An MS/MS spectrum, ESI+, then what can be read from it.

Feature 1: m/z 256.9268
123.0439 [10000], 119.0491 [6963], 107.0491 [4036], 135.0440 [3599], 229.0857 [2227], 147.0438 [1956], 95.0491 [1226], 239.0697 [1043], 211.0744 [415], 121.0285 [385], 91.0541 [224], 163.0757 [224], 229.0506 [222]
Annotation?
Unassigned. RT 8.7 min.

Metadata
Listed for the study as a whole: Aspergillaceae sp., Meruliaceae sp.
MS platform: Q Exactive Plus
Extract: 50/50 methanol/water
Material: unwetted wood shavings
Study: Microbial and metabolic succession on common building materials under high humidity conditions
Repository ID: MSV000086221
